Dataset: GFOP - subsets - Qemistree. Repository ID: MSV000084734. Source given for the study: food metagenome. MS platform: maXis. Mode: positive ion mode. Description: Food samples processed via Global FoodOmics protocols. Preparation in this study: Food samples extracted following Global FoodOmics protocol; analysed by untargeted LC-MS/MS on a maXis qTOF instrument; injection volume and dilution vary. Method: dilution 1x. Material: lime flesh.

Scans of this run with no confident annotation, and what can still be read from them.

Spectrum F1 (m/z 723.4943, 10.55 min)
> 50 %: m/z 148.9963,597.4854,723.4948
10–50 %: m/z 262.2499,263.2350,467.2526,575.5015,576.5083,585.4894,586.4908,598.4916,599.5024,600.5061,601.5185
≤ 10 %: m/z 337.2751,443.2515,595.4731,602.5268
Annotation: Tentatively CCCCCC=CCC=CCCCCCCCC(=O)OCC(COP(=O)(O)OCC)OC(=O)CCCCCCCCCCCCCCC or a related isomer (C39H73O8P, [M+Na]+).
Assigned peaks: 723.4948 C39H73NaO8P+ (precursor); 599.5024 C37H68NaO4+ loss of C2H5O4P; 467.2526 C23H41NaO6P+; 148.9963 C2H7NaO4P+
Possible structures for C39H73O8P [M+Na]+ (probability): 1-palmitoyl-2-linoleoyl-glycero-3-phosphoethanol, CCCCCC=CCC=CCCCCCCCC(=O)OC(COC(=O)CCCCCCCCCCCCCCC)COP(=O)(O)OCC 0.30; CCCCCC=CCC=CCCCCCCCC(=O)OCC(COP(=O)(O)OCC)OC(=O)CCCCCCCCCCCCCCC 0.20; CCCCCC=CCC=CCCCCCCCC(=O)OC(COC(=O)C(C)CCCCCCCCCCCCC)COP(=O)(O)OCC 0.04; something else 0.46

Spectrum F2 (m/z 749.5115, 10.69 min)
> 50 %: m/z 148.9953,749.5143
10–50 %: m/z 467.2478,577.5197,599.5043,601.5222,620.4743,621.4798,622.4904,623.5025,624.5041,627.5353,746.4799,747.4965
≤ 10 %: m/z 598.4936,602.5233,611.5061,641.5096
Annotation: Likely formula C41H75O8P ([M+Na]+, ion C41H75NaO8P+). Class: Glycerophospholipids.
Assigned peaks: 599.5043 C39H67O4+ loss of C2H8NaO4P; 577.5197 C37H69O4+ loss of C4H6NaO4P; 467.2478 C23H41NaO6P+; 148.9953 C2H7NaO4P+
Possible structures for C41H75O8P [M+Na]+ (probability): CCCCCC=CCC=CCCCCCCCC(=O)OC(COC(=O)CCCCCCCC=CCCCCCCCC)COP(=O)(O)OCC 0.30; CCC=CCC=CCC=CCCCCCCCCCC(=O)OC(COC(=O)CCCCCCCCCCCCCCC)COP(=O)(O)OCC 0.08; CCCC=CCC=CCCCCCCCC(=O)OC(COC(=O)CCCCCCCCCC=CCCCCCCCC)COP(=O)(O)OCC 0.04; something else 0.58

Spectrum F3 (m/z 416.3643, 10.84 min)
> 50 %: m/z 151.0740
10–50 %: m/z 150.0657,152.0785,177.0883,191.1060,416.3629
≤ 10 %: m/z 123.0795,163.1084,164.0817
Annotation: Formula candidates: C24H51NO2P+ (71% of fragment height); C26H46N3O+ (74% of fragment height).

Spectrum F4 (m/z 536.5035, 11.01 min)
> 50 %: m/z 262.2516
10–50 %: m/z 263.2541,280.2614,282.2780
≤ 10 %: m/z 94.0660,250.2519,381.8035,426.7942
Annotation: A weak lead: Cer 34:2;O2, C34H65NO3, [M+H]+.
Assigned peaks: 282.2780 C18H36NO+; 280.2614 C18H34NO+; 262.2516 C18H32N+; 250.2519 C17H32N+; 94.0660 C6H8N+

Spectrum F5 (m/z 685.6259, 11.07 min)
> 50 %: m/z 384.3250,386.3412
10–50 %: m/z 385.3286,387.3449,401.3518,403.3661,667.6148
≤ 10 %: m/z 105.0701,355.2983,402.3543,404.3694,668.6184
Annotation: Best ion formula, uncertain: C44H81N2O3+.
Assigned peaks: 667.6148 C44H79N2O2+ loss of H2O; 403.3661 C26H47N2O+; 401.3518 C26H45N2O+; 386.3412 C26H44NO+; 384.3250 C26H42NO+; 355.2983 C25H39O+; 105.0701 C8H9+
Possible structures for C44H80N2O3 [M+H]+ (probability): CCCCCCCCCCCCCCCCCC(=O)NCc1cccc(CNC(=O)CCCCCCCCCCC(O)CCCCCC)c1 0.26; something else 0.74

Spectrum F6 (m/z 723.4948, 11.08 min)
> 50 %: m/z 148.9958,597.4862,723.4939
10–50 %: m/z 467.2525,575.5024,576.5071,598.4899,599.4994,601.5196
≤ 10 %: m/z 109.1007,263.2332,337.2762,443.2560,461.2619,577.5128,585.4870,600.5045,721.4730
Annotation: Tentatively CCCCCC=CCC=CCCCCCCCC(=O)OCC(COP(=O)(O)OCC)OC(=O)CCCCCCCCCCCCCCC or a related isomer (C39H73O8P, [M+Na]+).
Assigned peaks: 723.4939 C39H73NaO8P+ (precursor); 599.4994 C37H68NaO4+ loss of C2H5O4P; 585.4870 C38H65O4+ loss of CH8NaO4P; 467.2525 C23H41NaO6P+; 148.9958 C2H7NaO4P+; 109.1007 C8H13+
Possible structures for C39H73O8P [M+Na]+ (probability): 1-palmitoyl-2-linoleoyl-glycero-3-phosphoethanol, CCCCCC=CCC=CCCCCCCCC(=O)OC(COC(=O)CCCCCCCCCCCCCCC)COP(=O)(O)OCC 0.30; CCCCCC=CCC=CCCCCCCCC(=O)OCC(COP(=O)(O)OCC)OC(=O)CCCCCCCCCCCCCCC 0.20; CCCCCC=CCC=CCCCCCCCC(=O)OC(COC(=O)C(C)CCCCCCCCCCCCC)COP(=O)(O)OCC 0.04; something else 0.46

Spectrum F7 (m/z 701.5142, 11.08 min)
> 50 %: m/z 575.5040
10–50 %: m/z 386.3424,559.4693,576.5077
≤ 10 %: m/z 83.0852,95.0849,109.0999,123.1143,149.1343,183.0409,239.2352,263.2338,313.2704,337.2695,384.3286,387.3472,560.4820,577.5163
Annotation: Tentatively 1-palmitoyl-2-linoleoyl-glycero-3-phosphoethanol, CCCCCC=CCC=CCCCCCCCC(=O)OC(COC(=O)CCCCCCCCCCCCCCC)COP(=O)(O)OCC or a related isomer (C39H73O8P, [M+H]+).
Assigned peaks: 577.5163 C37H69O4+ loss of C2H5O4P; 575.5040 C37H67O4+ loss of C2H7O4P; 559.4693 C36H63O4+ loss of C3H11O4P; 337.2695 C21H37O3+; 313.2704 C19H37O3+; 263.2338 C18H31O+; 239.2352 C16H31O+; 183.0409 C5H12O5P+; 109.0999 C8H13+; 95.0849 C7H11+; 83.0852 C6H11+
Possible structures for C39H73O8P [M+H]+ (probability): 1-palmitoyl-2-linoleoyl-glycero-3-phosphoethanol, CCCCCC=CCC=CCCCCCCCC(=O)OC(COC(=O)CCCCCCCCCCCCCCC)COP(=O)(O)OCC 0.54; CCCCCC=CCC=CCCCCCCCC(=O)OCC(COP(=O)(O)OCC)OC(=O)CCCCCCCCCCCCCCC 0.13; CCCCCC=CCC=CCCCCCCCC(=O)OC(COC(=O)C(C)CCCCCCCCCCCCC)COP(=O)(O)OCC 0.03; something else 0.30

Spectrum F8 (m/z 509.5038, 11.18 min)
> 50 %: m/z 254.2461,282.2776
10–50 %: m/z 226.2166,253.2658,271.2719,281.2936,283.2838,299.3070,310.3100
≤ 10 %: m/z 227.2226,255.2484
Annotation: Tentatively N-[2-(tetradecanoylamino)ethyl]hexadecanamide, CCCCCCCCCCCCCCCC(=O)NCCNC(=O)CCCCCCCCCCCCC or a related isomer (C32H64N2O2, [M+H]+).
Assigned peaks: 310.3100 C20H40NO+ loss of C12H25NO; 282.2776 C18H36NO+; 281.2936 C18H37N2+; 271.2719 C16H35N2O+; 254.2461 C16H32NO+; 226.2166 C14H28NO+
Possible structures for C32H64N2O2 [M+H]+ (probability): N-[2-(tetradecanoylamino)ethyl]hexadecanamide, CCCCCCCCCCCCCCCC(=O)NCCNC(=O)CCCCCCCCCCCCC 0.50; something else 0.50

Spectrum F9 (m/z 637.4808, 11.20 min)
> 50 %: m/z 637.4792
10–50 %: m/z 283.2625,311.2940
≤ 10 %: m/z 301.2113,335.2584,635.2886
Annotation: Best ion formula, uncertain: C39H66NaO5+.
Assigned peaks: 637.4792 C39H66NaO5+ (precursor); 335.2584 C21H35O3+; 311.2940 C20H39O2+; 301.2113 C18H30NaO2+; 283.2625 C18H35O2+

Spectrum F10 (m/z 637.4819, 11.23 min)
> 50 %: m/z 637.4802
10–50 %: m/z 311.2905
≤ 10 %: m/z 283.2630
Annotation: Likely formula C39H66O5 ([M+Na]+, ion C39H66NaO5+).
Assigned peaks: 637.4802 C39H66NaO5+ (precursor); 311.2905 C20H39O2+; 283.2630 C18H35O2+

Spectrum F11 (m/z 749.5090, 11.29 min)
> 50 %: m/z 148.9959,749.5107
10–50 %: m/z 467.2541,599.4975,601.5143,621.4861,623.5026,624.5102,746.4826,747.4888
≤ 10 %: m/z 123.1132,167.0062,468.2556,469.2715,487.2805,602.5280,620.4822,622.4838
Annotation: Tentatively CCCCCC=CCC=CCCCCCCCC(=O)OC(COC(=O)CCCCCCCC=CCCCCCCCC)COP(=O)(O)OCC or a related isomer (C41H75O8P, [M+Na]+).
Assigned peaks: 749.5107 C41H75NaO8P+ (precursor); 167.0062 C2H9NaO5P+; 148.9959 C2H7NaO4P+
Possible structures for C41H75O8P [M+Na]+ (probability): CCCCCC=CCC=CCCCCCCCC(=O)OC(COC(=O)CCCCCCCC=CCCCCCCCC)COP(=O)(O)OCC 0.51; CCC=CCC=CCC=CCCCCCCCCCC(=O)OC(COC(=O)CCCCCCCCCCCCCCC)COP(=O)(O)OCC 0.08; CCCC=CCC=CCCCCCCCC(=O)OC(COC(=O)CCCCCCCCCC=CCCCCCCCC)COP(=O)(O)OCC 0.04; something else 0.37

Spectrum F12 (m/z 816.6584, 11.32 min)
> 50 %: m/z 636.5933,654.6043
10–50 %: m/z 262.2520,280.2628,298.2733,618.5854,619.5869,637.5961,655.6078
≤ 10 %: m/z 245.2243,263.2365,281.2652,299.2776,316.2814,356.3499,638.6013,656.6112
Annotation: A weak lead: HexCer 40:1;O4, C46H89NO10, [M+H]+. This scan alone may not settle the call.
Assigned peaks: 654.6043 C40H80NO5+ loss of C6H10O5; 636.5933 C40H78NO4+ loss of C6H12O6; 356.3499 C22H46NO2+; 316.2814 C18H38NO3+; 298.2733 C18H36NO2+; 280.2628 C18H34NO+; 263.2365 C18H31O+; 262.2520 C18H32N+; 245.2243 C18H29+

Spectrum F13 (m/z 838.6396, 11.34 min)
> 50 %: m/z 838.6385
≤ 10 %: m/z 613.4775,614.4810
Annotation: Composition C46H89NNaO10+; not identified further. Another ion of the same compound would help confirm this.

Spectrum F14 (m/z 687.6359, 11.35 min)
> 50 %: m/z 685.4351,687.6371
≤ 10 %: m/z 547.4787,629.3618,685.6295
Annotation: Composition C42H84N2NaO3+; not identified further. Another ion of the same compound would help confirm this.

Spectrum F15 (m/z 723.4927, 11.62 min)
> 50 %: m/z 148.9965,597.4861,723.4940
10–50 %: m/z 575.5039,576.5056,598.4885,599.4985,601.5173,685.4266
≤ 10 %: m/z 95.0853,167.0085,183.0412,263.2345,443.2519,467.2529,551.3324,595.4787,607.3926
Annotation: Tentatively CCCCCC=CCC=CCCCCCCCC(=O)OCC(COP(=O)(O)OCC)OC(=O)CCCCCCCCCCCCCCC or a related isomer (C39H73O8P, [M+Na]+).
Assigned peaks: 723.4940 C39H73NaO8P+ (precursor); 601.5173 C37H70NaO4+ loss of C2H3O4P; 599.4985 C37H68NaO4+ loss of C2H5O4P; 575.5039 C37H67O4+ loss of C2H6NaO4P; 467.2529 C23H41NaO6P+; 148.9965 C2H7NaO4P+; 95.0853 C7H11+
Possible structures for C39H73O8P [M+Na]+ (probability): 1-palmitoyl-2-linoleoyl-glycero-3-phosphoethanol, CCCCCC=CCC=CCCCCCCCC(=O)OC(COC(=O)CCCCCCCCCCCCCCC)COP(=O)(O)OCC 0.30; CCCCCC=CCC=CCCCCCCCC(=O)OCC(COP(=O)(O)OCC)OC(=O)CCCCCCCCCCCCCCC 0.20; CCCCCC=CCC=CCCCCCCCC(=O)OC(COC(=O)C(C)CCCCCCCCCCCCC)COP(=O)(O)OCC 0.04; something else 0.46

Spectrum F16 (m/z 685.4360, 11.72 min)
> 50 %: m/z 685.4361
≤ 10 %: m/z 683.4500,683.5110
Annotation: Composition C42H63NaO4P+; not identified further. Another ion of the same compound would help confirm this.

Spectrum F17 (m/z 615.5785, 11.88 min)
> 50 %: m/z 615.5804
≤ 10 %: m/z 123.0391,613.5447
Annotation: Composition C38H76N2NaO2+; not identified further. Another ion of the same compound would help confirm this.

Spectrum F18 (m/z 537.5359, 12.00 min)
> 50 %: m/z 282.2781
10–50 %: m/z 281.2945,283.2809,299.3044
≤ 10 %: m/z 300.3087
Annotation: Tentatively N-[2-(hexadecanoylamino)ethyl]hexadecanamide, CCCCCCCCCCCCCCCC(=O)NCCNC(=O)CCCCCCCCCCCCCCC or a related isomer (C34H68N2O2, [M+H]+).
Assigned peaks: 299.3044 C18H39N2O+; 282.2781 C18H36NO+; 281.2945 C18H37N2+
Possible structures for C34H68N2O2 [M+H]+ (probability): N-[2-(hexadecanoylamino)ethyl]hexadecanamide, CCCCCCCCCCCCCCCC(=O)NCCNC(=O)CCCCCCCCCCCCCCC 0.68; something else 0.32

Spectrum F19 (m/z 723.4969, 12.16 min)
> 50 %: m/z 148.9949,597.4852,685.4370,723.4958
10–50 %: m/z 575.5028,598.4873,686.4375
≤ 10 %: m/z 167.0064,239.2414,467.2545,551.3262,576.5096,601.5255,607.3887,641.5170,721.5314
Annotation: Best ion formula, uncertain: C39H73NaO8P+. Much of the strong signal is not assigned to this ion.

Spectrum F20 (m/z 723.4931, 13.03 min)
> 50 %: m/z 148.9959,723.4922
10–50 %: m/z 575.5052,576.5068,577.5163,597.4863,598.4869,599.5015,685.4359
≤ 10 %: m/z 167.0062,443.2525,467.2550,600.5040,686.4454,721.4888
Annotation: Tentatively CCCCCC=CCC=CCCCCCCCC(=O)OCC(COP(=O)(O)OCC)OC(=O)CCCCCCCCCCCCCCC or a related isomer (C39H73O8P, [M+Na]+).
Assigned peaks: 599.5015 C37H68NaO4+ loss of C2H5O4P; 167.0062 C2H9NaO5P+; 148.9959 C2H7NaO4P+
Possible structures for C39H73O8P [M+Na]+ (probability): 1-palmitoyl-2-linoleoyl-glycero-3-phosphoethanol, CCCCCC=CCC=CCCCCCCCC(=O)OC(COC(=O)CCCCCCCCCCCCCCC)COP(=O)(O)OCC 0.30; CCCCCC=CCC=CCCCCCCCC(=O)OCC(COP(=O)(O)OCC)OC(=O)CCCCCCCCCCCCCCC 0.20; CCCCCC=CCC=CCCCCCCCC(=O)OC(COC(=O)C(C)CCCCCCCCCCCCC)COP(=O)(O)OCC 0.04; something else 0.46

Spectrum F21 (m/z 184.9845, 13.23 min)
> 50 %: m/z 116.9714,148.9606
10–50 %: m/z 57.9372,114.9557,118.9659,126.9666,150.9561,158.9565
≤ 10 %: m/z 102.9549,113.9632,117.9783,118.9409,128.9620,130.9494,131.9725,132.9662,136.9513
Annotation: Likely inorganic or metal-containing ion.
